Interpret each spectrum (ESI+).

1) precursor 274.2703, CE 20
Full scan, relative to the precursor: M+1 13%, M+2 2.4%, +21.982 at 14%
(43.0526 24) = C3H7+
(44.0492 42) = C2H6N+
(57.0690 20) = C4H9+
(58.0132 8)
(62.0602 15) = C2H8NO+
(72.0870 19)
(192.2192 4)
(213.8776 4)
(230.2436 12)
(247.7602 4)
(255.2505 14)
(256.2578 20)
(274.2702 100) = C16H36NO2+ precursor
-> Best ion formula, uncertain: C16H36NO2+. Observed at 21.1 min.

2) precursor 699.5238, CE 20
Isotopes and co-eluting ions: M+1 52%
(147.1148 4)
(175.1459 5)
(251.1244 3)
(287.2649 4)
(317.2024 12)
(317.2241 3)
(331.1835 10) = C18H28NaO4+
(333.1981 100) = C18H30NaO4+
(334.2024 10)
(335.2140 28) = C18H32NaO4+
(367.2807 3)
(369.3500 8)
(630.5659 3)
(699.5228 40) = C45H72NaO4+ precursor
-> Best ion formula, uncertain: C45H72NaO4+. Observed at 21.1 min.

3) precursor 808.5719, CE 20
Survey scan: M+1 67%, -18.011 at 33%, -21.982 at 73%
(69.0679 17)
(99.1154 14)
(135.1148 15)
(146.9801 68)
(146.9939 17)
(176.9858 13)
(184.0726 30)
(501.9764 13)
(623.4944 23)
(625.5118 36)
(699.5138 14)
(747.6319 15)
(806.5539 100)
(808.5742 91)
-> Small ions: 99.1154 C7H15+, 69.0679 C5H9+. Formula: undetermined. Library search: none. Observed at 21.0 min.

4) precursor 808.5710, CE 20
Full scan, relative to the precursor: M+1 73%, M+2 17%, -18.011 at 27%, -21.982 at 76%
(46.0637 31) = C2H8N+
(135.1149 28)
(146.9798 32) = C2H5NaO4P+
(184.0713 47)
(369.3440 31)
(465.2297 22)
(602.5135 24)
(603.5257 61)
(623.4921 40)
(624.4975 31)
(625.5099 32)
(626.5099 26)
(806.5565 100)
(808.5711 88) = C44H84NNaO8P+ precursor
-> Best ion formula, uncertain: C44H84NNaO8P+. Another ion of the same compound would help confirm this. Observed at 21.1 min.

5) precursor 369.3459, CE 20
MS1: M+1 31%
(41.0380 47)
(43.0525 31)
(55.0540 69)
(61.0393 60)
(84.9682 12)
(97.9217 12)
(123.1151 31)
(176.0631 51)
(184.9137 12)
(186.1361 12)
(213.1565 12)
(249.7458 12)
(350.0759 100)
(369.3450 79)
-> Small ions: 55.0540 C4H7+, 43.0525 C3H7+, 41.0380 C3H5+. Formula: undetermined. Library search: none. Observed at 21.1 min.

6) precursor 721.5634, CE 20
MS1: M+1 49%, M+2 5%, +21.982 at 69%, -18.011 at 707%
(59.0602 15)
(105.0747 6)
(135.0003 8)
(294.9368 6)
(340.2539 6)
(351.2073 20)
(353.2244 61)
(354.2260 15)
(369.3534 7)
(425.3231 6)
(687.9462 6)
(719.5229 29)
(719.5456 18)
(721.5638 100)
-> Small ions: 59.0602 C2H7N2+. Formula: undetermined. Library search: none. Observed at 21.0 min.

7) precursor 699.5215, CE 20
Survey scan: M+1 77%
(135.1153 2)
(175.1460 3)
(226.9466 4)
(315.1897 3)
(317.2056 8) = C18H30NaO3+
(331.1853 3)
(332.1858 6)
(333.1994 100) = C18H30NaO4+
(334.2066 7)
(335.2132 18)
(369.3434 4)
(629.5048 2)
(683.5880 2)
(699.5206 28) = C45H72NaO4+ precursor
-> Best ion formula, uncertain: C45H72NaO4+. Observed at 21.1 min.

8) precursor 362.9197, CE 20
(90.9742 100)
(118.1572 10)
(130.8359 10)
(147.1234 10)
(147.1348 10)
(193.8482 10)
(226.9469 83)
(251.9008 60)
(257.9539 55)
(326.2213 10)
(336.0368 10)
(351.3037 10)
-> Reads as inorganic or metal-containing ion. Observed at 21.1 min.

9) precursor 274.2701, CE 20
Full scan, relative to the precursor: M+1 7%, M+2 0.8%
(41.0379 20) = C3H5+
(42.0368 10)
(54.9620 1)
(55.0542 10) = C4H7+
(57.0686 7) = C4H9+
(58.0647 8) = C3H8N+
(79.0551 1) = C6H7+
(81.0687 5) = C6H9+
(173.1324 1)
(190.9400 1)
(255.2429 8)
(256.2595 8) = C16H34NO+
(256.2692 10)
(274.2704 100) = C16H36NO2+ precursor
-> The ion is C16H36NO2+. A better scan would help confirm this. Observed at 21.0 min.
Ranked candidates: Lauryldiethanolamine, CCCCCCCCCCCCN(CCO)CCO as [M+H]+ (0.35); Palmitic acid, CCCCCCCCCCCCCCCC(=O)O as [M+NH4]+ (0.11); none of these (0.54)

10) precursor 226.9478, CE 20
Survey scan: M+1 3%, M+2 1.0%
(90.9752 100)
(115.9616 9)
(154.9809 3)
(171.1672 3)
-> Reads as inorganic or metal-containing ion. Observed at 21.1 min.

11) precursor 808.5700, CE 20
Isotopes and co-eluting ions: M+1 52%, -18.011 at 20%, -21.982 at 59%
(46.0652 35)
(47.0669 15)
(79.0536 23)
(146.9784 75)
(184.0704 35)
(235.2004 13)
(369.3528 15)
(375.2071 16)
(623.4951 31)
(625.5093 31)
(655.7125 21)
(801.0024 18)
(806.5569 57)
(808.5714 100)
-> Small ions: 46.0652 C2H8N+. Formula: undetermined. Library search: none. Observed at 21.1 min.

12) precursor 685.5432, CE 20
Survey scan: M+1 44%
(163.1449 2)
(207.2102 2)
(317.2046 77) = C18H30NaO3+
(318.2089 14)
(319.2179 6)
(369.3463 2)
(685.5435 100) = C45H74NaO3+ precursor
-> Ion C45H74NaO3+, likely [M+Na]+ of C45H74O3; structure open. Class: Steroids and steroid derivatives. Observed at 21.1 min.

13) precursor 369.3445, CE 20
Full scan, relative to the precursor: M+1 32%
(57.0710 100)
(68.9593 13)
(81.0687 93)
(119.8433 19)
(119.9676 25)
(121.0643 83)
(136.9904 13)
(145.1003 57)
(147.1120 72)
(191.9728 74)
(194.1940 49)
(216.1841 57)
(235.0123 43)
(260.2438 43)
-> Candidate ion formulas, none certain: C22H45N2O2+ (58% of fragment height). If right, neutral C22H44N2O2, [M+H]+. Assuming C22H45N2O2+: fragments: 147.1120 C6H15N2O2+, 145.1003 C11H13+, 121.0643 C8H9O+, 81.0687 C6H9+, 57.0710 C4H9+. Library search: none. Observed at 21.1 min.

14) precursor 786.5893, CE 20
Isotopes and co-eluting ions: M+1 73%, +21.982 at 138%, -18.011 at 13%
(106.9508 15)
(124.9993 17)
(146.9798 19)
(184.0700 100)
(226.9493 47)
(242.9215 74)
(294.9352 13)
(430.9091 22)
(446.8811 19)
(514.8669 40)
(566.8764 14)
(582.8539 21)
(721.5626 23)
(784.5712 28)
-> The ion is C44H85NO8P+. A better scan would help confirm this. Much of the strong signal is not assigned to this ion. Observed at 21.1 min.

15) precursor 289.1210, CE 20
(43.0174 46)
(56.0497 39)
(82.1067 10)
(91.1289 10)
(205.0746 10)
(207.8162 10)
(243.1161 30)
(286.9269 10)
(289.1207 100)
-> Losses from the precursor: CH2O2 to 243.1161. Small ions: 56.0497 C3H6N+, 43.0174 C2H3O+. Candidate ion formulas, none certain: C12H21N2O4S+ (63% of fragment height). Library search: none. Observed at 21.1 min.

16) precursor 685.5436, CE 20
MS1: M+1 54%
(60.0462 2)
(135.1150 2)
(317.2044 87) = C18H30NaO3+
(318.2079 13)
(319.2166 6)
(685.5422 100) = C45H74NaO3+ precursor
-> Ion C45H74NaO3+, likely [M+Na]+ of C45H74O3; structure open. Class: Steroids and steroid derivatives. Observed at 21.1 min.

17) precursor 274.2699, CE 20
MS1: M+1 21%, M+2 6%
(41.0400 27) = C3H5+
(42.0338 14) = C2H4N+
(43.0527 45) = C3H7+
(53.0002 16)
(57.0705 56) = C4H9+
(68.0488 15) = C4H6N+
(102.9875 4)
(133.0130 4)
(212.2352 12) = C14H30N+
(256.2596 32) = C16H34NO+
(274.2711 100) = C16H36NO2+ precursor
-> The ion is C16H36NO2+. A better scan would help confirm this. Observed at 21.0 min.
Ranked candidates: Lauryldiethanolamine, CCCCCCCCCCCCN(CCO)CCO as [M+H]+ (0.35); Palmitic acid, CCCCCCCCCCCCCCCC(=O)O as [M+NH4]+ (0.11); none of these (0.54)

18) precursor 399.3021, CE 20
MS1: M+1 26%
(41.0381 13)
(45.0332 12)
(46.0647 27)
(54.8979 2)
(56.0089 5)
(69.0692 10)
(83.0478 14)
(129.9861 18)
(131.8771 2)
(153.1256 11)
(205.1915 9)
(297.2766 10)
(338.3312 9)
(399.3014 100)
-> Small ions: 69.0692 C5H9+, 46.0647 C2H8N+, 45.0332 C2H5O+, 41.0381 C3H5+. Candidate ion formulas, none certain: C22H43N2O2S+ (69% of fragment height). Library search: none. Observed at 21.1 min.

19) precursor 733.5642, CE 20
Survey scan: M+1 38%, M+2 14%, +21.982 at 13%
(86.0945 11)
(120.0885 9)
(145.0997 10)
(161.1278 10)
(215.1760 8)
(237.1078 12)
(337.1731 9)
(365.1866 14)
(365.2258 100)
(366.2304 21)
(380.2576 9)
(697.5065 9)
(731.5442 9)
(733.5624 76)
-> Small ions: 86.0945 C5H12N+. Formula: undetermined. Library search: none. Observed at 21.1 min.

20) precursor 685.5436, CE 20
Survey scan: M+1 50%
(147.1149 2)
(317.2040 92) = C18H30NaO3+
(318.2080 13)
(319.2205 6) = C18H32NaO3+
(369.3472 3)
(685.5439 100) = C45H74NaO3+ precursor
-> Ion C45H74NaO3+, likely [M+Na]+ of C45H74O3; structure open. Class: Steroids and steroid derivatives. Observed at 21.1 min.

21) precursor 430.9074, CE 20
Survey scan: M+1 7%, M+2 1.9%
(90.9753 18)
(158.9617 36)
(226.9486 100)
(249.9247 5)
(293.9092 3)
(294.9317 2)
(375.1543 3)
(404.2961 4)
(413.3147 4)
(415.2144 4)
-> Reads as inorganic or metal-containing ion. Observed at 21.1 min.

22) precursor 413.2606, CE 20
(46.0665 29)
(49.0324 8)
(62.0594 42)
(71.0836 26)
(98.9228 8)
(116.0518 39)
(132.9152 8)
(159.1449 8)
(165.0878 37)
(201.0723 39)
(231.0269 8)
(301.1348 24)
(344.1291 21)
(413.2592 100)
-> Small ions: 71.0836 C5H11+, 62.0594 C2H8NO+, 46.0665 C2H8N+. Formula: undetermined. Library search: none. The spectrum may be mixed. Observed at 21.1 min.

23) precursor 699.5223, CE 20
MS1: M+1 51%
(67.0527 4)
(102.0912 4)
(187.1410 3)
(193.1901 3)
(225.1053 3)
(317.2026 16)
(329.1657 3)
(331.1832 20) = C18H28NaO4+
(333.1986 100) = C18H30NaO4+
(333.2247 4)
(334.2048 13)
(335.2153 11) = C18H32NaO4+
(464.3807 3)
(699.5225 41) = C45H72NaO4+ precursor
-> Best ion formula, uncertain: C45H72NaO4+. Observed at 21.1 min.

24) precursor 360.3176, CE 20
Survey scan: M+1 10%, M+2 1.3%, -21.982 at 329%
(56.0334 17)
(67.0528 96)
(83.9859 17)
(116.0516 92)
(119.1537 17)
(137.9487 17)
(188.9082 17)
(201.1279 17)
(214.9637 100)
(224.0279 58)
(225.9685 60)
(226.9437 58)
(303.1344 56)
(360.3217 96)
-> The ion is C22H43NNaO+. Another ion of the same compound would help confirm this. Observed at 21.0 min.

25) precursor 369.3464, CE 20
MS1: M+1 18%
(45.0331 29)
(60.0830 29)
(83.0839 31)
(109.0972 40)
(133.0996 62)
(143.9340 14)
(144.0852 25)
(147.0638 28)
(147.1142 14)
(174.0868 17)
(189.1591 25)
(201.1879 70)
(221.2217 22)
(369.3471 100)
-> Small ions: 83.0839 C6H11+, 45.0331 C2H5O+. Formula: undetermined. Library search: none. Observed at 21.0 min.

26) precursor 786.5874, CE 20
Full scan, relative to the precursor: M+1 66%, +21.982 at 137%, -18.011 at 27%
(147.9843 6)
(184.0715 100) = C5H15NO4P+
(185.0692 6)
(210.0790 8)
(230.1940 5)
(237.1033 6)
(604.4403 5)
(721.5616 14)
(741.5188 7)
(767.4737 8)
(784.1783 16)
(784.5775 20)
(784.6336 5)
(786.5933 29) = C44H85NO8P+ precursor
-> Best ion formula, uncertain: C44H85NO8P+. A better scan would help confirm this. Observed at 21.0 min.

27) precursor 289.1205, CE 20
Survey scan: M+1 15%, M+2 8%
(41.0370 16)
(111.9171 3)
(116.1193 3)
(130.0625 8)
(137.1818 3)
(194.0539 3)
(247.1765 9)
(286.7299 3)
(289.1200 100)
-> Small ions: 116.1193 C5H14N3+, 41.0370 C3H5+. Formula: undetermined. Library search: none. Observed at 21.0 min.

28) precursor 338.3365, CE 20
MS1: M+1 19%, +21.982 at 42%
(42.0427 18)
(43.0536 44) = C3H7+
(55.0179 22) = C3H3O+
(55.0534 24) = C4H7+
(57.0690 100) = C4H9+
(59.0472 17) = C3H7O+
(71.0841 23) = C5H11+
(71.0924 18)
(81.0686 18) = C6H9+
(83.0848 39) = C6H11+
(111.0798 24) = C7H11O+
(128.1056 20) = C7H14NO+
(153.1235 16)
(240.2296 17) = C15H30NO+
-> Ion C22H44NO+, likely [M+H]+ of C22H43NO; structure open. A better scan would help confirm this. Observed at 21.0 min.

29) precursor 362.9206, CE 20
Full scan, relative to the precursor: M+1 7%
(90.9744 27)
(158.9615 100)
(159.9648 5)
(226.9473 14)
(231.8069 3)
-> Reads as inorganic or metal-containing ion. Observed at 21.1 min.

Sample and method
Organism or sample type: Homo sapiens
Mass spectrometer: Bruker TIMS tof MS
Material: urine
Extract: FASP filtrate
This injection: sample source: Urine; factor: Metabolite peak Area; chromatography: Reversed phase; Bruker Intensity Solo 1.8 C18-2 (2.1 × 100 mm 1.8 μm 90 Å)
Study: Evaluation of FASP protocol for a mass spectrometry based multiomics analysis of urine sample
